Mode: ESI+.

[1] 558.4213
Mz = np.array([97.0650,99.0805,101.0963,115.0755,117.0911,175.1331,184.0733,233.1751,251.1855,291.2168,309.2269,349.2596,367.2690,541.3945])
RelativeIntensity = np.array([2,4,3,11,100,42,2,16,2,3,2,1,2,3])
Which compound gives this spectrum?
Fragments: 233.1751 C12H25O4+, 175.1331 C9H19O3+, 117.0911 C6H13O2+, 115.0755 C6H11O2+. Tentatively PPG (9), CC(O)COC(C)COC(C)COC(C)COC(C)COC(C)COC(C)COC(C)COC(C)CO (C27H56O10, [M+NH4]+). Class: Organooxygen compounds. Estimated probability 0.67. tR 8.3 min.
Ranked candidates for C27H56O10 [M+NH4]+: PPG (9), CC(O)COC(C)COC(C)COC(C)COC(C)COC(C)COC(C)COC(C)COC(C)CO 67%; other 33%

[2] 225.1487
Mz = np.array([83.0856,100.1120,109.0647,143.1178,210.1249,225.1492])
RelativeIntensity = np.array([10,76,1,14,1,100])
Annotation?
Composition C13H21O3+; not identified further. This scan alone may not settle the call. tR 8.4 min.

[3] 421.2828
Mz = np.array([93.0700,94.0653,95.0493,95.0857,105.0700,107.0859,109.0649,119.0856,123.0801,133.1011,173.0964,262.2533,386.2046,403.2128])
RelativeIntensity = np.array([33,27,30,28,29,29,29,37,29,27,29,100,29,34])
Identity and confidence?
C20H42N2O5P+; most likely C20H41N2O5P as [M+H]+. No structure assigned. Class: Organic phosphoric acids and derivatives. This scan alone may not settle the call. Estimated probability 0.91. tR 8.2 min.
Ranked candidates for C20H41N2O5P [M+H]+: CCCCCCCCCC=CCCC=CC(O)C(N)COP(=O)(O)OCCN (in silico) 14%; other 86%

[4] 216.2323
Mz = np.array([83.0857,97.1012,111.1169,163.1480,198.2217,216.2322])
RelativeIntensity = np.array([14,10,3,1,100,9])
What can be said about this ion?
Losses from the precursor: H2O to 198.2217. Peaks explained: 198.2217 C13H28N+, 83.0857 C6H11+. A weak lead: SPB 13:0;O, C13H29NO, [M+H]+. Estimated probability 0.59. tR 8.0 min.

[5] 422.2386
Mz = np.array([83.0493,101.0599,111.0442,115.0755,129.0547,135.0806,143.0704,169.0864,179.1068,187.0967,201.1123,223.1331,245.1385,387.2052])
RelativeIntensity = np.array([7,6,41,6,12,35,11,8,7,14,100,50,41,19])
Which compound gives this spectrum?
C19H36NO9+; most likely C19H32O9 as [M+NH4]+. No structure assigned. This scan alone may not settle the call. Estimated probability 0.90. tR 8.1 min.

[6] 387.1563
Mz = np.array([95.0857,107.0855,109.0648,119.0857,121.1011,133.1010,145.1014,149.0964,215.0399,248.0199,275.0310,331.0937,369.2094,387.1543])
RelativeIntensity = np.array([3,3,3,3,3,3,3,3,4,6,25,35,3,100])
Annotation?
Losses from the precursor: C4H8 to 331.0937. Small ions: 133.1010 C10H13+, 109.0648 C7H9O+, 107.0855 C8H11+. Formula candidates: C21H27N2OS2+ (score 0.49, explains 88%). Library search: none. tR 8.3 min.

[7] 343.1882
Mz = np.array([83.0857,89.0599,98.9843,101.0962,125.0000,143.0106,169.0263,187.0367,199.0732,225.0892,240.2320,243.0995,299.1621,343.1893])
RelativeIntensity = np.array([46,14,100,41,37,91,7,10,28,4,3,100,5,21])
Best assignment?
Peaks explained: 243.0995 C8H20O6P+, 143.0106 C2H8O5P+, 98.9843 H4O4P+. Tentatively bis(2-butoxyethyl) 2-hydroxyethyl phosphate, CCCCOCCOP(=O)(OCCO)OCCOCCCC (C14H31O7P, [M+H]+). Class: Organic phosphoric acids and derivatives. Estimated probability 0.63. tR 8.0 min.
Ranked candidates for C14H31O7P [M+H]+: bis(2-butoxyethyl) 2-hydroxyethyl phosphate, CCCCOCCOP(=O)(OCCO)OCCOCCCC 63%; CCCCOCCOCCOP(=O)(O)OCCOCCCC (in silico) 5%; other 32%

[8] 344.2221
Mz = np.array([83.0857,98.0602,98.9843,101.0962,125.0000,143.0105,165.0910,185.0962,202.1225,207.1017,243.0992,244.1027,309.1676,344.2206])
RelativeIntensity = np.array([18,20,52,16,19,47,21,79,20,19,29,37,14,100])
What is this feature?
Peaks explained: 207.1017 C12H15O3+, 202.1225 C13H16NO+, 185.0962 C13H13O+, 165.0910 C10H13O2+, 98.0602 C5H8NO+, 83.0857 C6H11+. C21H30NO3+; most likely C21H29NO3 as [M+H]+. No structure assigned. Estimated probability 0.76. tR 8.1 min.

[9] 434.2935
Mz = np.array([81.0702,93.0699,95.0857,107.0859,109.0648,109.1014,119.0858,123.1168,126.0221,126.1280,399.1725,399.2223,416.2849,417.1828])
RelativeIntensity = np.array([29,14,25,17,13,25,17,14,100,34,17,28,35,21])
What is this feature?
Small ions: 126.1280 C8H16N+, 109.1014 C8H13+, 81.0702 C6H9+. No formula scored well. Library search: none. tR 8.3 min.

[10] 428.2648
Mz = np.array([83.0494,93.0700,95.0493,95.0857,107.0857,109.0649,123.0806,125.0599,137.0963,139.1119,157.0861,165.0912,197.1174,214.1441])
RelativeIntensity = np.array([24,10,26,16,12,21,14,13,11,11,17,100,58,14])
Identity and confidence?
Peaks explained: 197.1174 C11H17O3+, 165.0912 C10H13O2+, 95.0493 C6H7O+. C22H38NO7+; most likely C22H37NO7 as [M+H]+. No structure assigned. Estimated probability 0.89. tR 8.3 min.

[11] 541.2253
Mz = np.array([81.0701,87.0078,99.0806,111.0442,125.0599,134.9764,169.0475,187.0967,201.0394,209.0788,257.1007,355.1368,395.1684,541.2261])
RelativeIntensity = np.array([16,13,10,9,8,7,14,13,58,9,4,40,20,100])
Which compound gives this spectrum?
Losses from the precursor: C6H10O4 to 395.1684. Peaks explained: 355.1368 C15H24NaO8+, 201.0394 C8H9O6+. C24H38NaO12+; most likely C24H38O12 as [M+Na]+. No structure assigned. Estimated probability 0.87. tR 8.1 min.

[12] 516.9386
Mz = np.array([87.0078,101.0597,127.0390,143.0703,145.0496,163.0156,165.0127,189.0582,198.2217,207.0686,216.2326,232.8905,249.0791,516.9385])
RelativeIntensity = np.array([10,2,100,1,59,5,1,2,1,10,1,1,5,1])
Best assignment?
Small ions: 145.0496 C6H9O4+, 127.0390 C6H7O3+, 87.0078 C3H3O3+. No formula scored well. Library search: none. tR 8.0 min.

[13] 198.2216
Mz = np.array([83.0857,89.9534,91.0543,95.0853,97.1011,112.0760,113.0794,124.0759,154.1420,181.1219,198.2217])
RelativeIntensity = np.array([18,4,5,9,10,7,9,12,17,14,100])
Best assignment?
Tentative composition C13H28N+. tR 8.0 min.

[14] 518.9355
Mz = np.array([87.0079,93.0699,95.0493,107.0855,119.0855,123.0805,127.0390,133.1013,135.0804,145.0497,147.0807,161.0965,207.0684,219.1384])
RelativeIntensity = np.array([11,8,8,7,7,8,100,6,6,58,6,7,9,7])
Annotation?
Small ions: 145.0497 C6H9O4+, 127.0390 C6H7O3+, 87.0079 C3H3O3+. No formula scored well. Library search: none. tR 8.0 min.

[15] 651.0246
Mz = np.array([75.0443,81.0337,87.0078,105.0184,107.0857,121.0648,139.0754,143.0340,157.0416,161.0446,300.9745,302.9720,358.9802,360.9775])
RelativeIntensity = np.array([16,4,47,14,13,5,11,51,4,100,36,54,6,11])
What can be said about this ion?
Small ions: 161.0446 C6H9O5+, 143.0340 C6H7O4+, 87.0078 C3H3O3+. No formula scored well. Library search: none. tR 7.9 min.

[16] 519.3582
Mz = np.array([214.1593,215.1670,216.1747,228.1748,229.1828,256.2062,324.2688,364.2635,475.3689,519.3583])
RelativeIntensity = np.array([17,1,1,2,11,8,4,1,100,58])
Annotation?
Losses from the precursor: CO2 to 475.3689. Main product ions: 475.3689 C32H47N2O+, 324.2688 C23H34N+, 256.2062 C18H26N+, 214.1593 C15H20N+. C33H47N2O3+; most likely C33H46N2O3 as [M+H]+. No structure assigned. Estimated probability 0.73. tR 8.2 min.

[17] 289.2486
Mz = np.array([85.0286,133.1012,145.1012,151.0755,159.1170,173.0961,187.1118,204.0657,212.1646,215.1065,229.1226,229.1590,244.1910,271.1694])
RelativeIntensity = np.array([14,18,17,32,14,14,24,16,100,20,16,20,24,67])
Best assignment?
Losses from the precursor: C2H7N to 244.1910. Main product ions: 212.1646 C12H22NO2+, 151.0755 C9H11O2+. Tentative composition C15H33N2O3+. tR 8.2 min.

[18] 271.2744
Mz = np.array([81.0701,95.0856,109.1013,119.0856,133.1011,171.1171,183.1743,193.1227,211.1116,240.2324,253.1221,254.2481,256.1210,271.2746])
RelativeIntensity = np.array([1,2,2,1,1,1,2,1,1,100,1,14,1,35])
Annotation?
Losses from the precursor: NH3 to 254.2481, CH5N to 240.2324. Peaks explained: 254.2481 C16H32NO+, 240.2324 C15H30NO+. Tentatively N-[3-(methylamino)propyl]dodecanamide, CCCCCCCCCCCC(=O)NCCCNC or a related isomer (C16H34N2O, [M+H]+). Estimated probability 0.67. tR 8.0 min.
Ranked candidates for C16H34N2O [M+H]+: N-[3-(methylamino)propyl]dodecanamide, CCCCCCCCCCCC(=O)NCCCNC 67%; other 33%

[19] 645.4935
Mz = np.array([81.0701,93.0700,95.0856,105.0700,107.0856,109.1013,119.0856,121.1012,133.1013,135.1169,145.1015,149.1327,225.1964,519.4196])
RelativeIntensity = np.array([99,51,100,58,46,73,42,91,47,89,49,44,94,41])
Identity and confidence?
Tentative composition C36H69O9+. Another ion of the same compound would help confirm this. Estimated probability 0.74. tR 8.4 min.

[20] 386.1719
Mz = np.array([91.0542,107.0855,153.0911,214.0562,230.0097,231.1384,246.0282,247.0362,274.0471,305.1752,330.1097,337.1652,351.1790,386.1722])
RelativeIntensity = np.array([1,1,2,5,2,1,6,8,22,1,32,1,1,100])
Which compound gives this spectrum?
Losses from the precursor: C4H8 to 330.1097. Peaks explained: 330.1097 C17H20N3S2+, 274.0471 C13H12N3S2+, 247.0362 C12H11N2S2+, 230.0097 C12H8NS2+. Tentative composition C21H28N3S2+. Estimated probability 0.59. tR 8.2 min.

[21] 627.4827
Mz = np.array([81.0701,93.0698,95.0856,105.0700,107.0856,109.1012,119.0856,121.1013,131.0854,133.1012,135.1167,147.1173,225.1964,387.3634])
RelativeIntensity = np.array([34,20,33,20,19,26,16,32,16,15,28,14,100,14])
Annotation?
C36H67O8+; most likely C36H66O8 as [M+H]+. No structure assigned. This scan alone may not settle the call. Estimated probability 0.78. tR 8.4 min.

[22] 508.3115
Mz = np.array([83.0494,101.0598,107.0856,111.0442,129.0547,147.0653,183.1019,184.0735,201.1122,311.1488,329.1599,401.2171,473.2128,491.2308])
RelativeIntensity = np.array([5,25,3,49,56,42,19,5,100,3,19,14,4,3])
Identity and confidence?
Peaks explained: 201.1122 C10H17O4+, 129.0547 C6H9O3+, 111.0442 C6H7O2+. Likely O=C(CCCCC(=O)OCCCCOC(=O)CCCCC(=O)OCCCCO)OCCCCO (C24H42O10, [M+NH4]+). Class: Carboxylic acids and derivatives. Estimated probability 0.77. tR 7.9 min.
Ranked candidates for C24H42O10 [M+NH4]+: O=C(CCCCC(=O)OCCCCOC(=O)CCCCC(=O)OCCCCO)OCCCCO 77%; other 23%

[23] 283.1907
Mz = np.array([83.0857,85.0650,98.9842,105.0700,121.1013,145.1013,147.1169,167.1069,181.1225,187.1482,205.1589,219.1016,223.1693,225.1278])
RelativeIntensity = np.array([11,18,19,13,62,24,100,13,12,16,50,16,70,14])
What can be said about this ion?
Losses from the precursor: C2H4O2 to 223.1693. C16H27O4+; most likely C16H26O4 as [M+H]+. No structure assigned. Estimated probability 0.89. tR 8.2 min.

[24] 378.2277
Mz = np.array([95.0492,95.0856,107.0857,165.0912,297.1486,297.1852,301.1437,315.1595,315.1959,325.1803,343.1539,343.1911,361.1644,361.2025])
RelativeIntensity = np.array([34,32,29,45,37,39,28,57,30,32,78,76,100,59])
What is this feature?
Losses from the precursor: NH3 to 361.2025, H2O + NH3 to 343.1911. Main product ions: 343.1911 C21H27O4+, 315.1595 C19H23O4+. C21H32NO5+; most likely C21H28O5 as [M+NH4]+. No structure assigned. Estimated probability 0.97. tR 8.1 min.

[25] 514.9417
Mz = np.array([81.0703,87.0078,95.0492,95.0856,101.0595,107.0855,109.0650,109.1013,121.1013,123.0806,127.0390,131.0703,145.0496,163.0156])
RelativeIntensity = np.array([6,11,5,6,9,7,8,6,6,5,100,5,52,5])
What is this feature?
Small ions: 145.0496 C6H9O4+, 127.0390 C6H7O3+, 87.0078 C3H3O3+. No formula scored well. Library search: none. tR 8.0 min.

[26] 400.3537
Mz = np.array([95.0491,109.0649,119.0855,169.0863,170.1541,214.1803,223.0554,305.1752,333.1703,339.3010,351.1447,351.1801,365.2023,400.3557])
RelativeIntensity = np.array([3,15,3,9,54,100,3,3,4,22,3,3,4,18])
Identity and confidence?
Assigned ions: 339.3010 C20H39N2O2+, 214.1803 C12H24NO2+, 170.1541 C10H20NO+. C22H46N3O3+; most likely C22H45N3O3 as [M+H]+. No structure assigned. Estimated probability 0.79. tR 8.1 min.
Ranked candidates for C22H45N3O3 [M+H]+: CCCCCCCC(=O)NCCN(CCO)CCNC(=O)CCCCCCC 25%; other 75%

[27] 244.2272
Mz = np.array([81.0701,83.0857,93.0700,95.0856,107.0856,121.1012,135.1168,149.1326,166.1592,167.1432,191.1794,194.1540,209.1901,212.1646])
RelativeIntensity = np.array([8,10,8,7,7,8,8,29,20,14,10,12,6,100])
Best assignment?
Main product ions: 167.1432 C11H19O+, 166.1592 C11H20N+, 149.1326 C11H17+. Composition C14H30NO2+; not identified further. Some main peaks are unassigned, so the spectrum may be mixed. tR 8.2 min.

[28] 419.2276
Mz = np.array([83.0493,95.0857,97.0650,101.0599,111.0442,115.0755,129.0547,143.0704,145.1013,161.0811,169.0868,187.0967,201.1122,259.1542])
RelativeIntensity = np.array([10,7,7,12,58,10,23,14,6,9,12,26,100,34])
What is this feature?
Fragments: 259.1542 C13H23O5+, 201.1122 C10H17O4+, 187.0967 C9H15O4+, 143.0704 C7H11O3+, 129.0547 C6H9O3+, 111.0442 C6H7O2+. [M+H]+ of C20H34O9; probably (AA-BD)2 linear, O=C(O)CCCCC(=O)OCCCCOC(=O)CCCCC(=O)OCCCCO or a near isomer. Estimated probability 0.81. tR 8.2 min.

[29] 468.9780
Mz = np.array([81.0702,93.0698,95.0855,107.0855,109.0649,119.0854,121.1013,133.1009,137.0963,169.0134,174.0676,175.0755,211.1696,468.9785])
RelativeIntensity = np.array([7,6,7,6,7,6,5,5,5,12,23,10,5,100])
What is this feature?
Small ions: 109.0649 C7H9O+, 95.0855 C7H11+, 81.0702 C6H9+. No formula scored well. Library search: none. tR 8.0 min.

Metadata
Source given for the study: Ocean Environmental Samples
Acquired on: Q Exactive
Method: Q Exactive LC-MS
Data set: 220420 PlumesBlooms EnvMetabOrbi
